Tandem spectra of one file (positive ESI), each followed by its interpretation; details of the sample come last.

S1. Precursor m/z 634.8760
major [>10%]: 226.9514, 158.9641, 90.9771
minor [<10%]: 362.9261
Likely inorganic or metal-containing ion. (p = 0.80). Elutes at 13.1 min.

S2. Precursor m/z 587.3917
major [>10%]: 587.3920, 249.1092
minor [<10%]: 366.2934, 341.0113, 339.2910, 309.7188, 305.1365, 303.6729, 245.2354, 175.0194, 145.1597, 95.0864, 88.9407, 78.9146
Best ion formula, uncertain: C33H56NaO7+. Elutes at 10.2 min.

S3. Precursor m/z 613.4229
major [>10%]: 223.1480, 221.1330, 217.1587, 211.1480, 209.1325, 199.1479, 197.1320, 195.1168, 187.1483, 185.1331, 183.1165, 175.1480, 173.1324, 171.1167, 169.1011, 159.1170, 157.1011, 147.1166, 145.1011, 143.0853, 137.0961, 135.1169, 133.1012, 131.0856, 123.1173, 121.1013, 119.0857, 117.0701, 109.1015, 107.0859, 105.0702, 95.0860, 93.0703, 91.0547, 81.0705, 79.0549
Best ion formula, uncertain: C41H57O4+. (p = 0.72). Elutes at 10.5 min.
Fragment ions: 79.0549 C6H7+ | 81.0705 C6H9+ | 91.0547 C7H7+ | 93.0703 C7H9+ | 95.0860 C7H11+ | 105.0702 C8H9+ | 107.0859 C8H11+ | 109.1015 C8H13+ | 117.0701 C9H9+ | 119.0857 C9H11+ | 121.1013 C9H13+ | 123.1173 C9H15+ | 131.0856 C10H11+ | 133.1012 C10H13+ | 135.1169 C10H15+ | 137.0961 C9H13O+ | 143.0853 C11H11+ | 145.1011 C11H13+ | 147.1166 C11H15+ | 157.1011 C12H13+ | 159.1170 C12H15+ | 169.1011 C13H13+ | 171.1167 C13H15+ | 173.1324 C13H17+ | 175.1480 C13H19+ | 183.1165 C14H15+ | 185.1331 C14H17+ | 187.1483 C14H19+ | 195.1168 C15H15+ | 197.1320 C15H17+ | 199.1479 C15H19+ | 209.1325 C16H17+ | 211.1480 C16H19+ | 217.1587 C15H21O+ | 221.1330 C17H17+ | 223.1480 C17H19+

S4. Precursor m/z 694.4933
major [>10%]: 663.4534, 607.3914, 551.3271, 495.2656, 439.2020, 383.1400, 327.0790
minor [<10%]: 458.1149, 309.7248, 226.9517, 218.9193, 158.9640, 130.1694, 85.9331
Precursor loses CH5N to 663.4534. Candidate ion formulas, none certain: C36H74NO7P2+, score 0.63. The first would be C36H73NO7P2 as [M+H]+. Under C36H74NO7P2+: main product ions: 663.4534 C35H69O7P2+, 607.3914 C31H61O7P2+, 551.3271 C27H53O7P2+, 495.2656 C23H45O7P2+, 439.2020 C19H37O7P2+, 383.1400 C15H29O7P2+, 226.9517 C4H5O7P2+. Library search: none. Elutes at 11.1 min.

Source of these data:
Sample origin: Stachytarpheta cayennensis
MS platform: Q Exactive
Material: plant
Method: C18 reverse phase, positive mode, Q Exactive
Extract: methanol-water (4:1)
Latitude and longitude as deposited: 21.62 N, 158.02 W
Data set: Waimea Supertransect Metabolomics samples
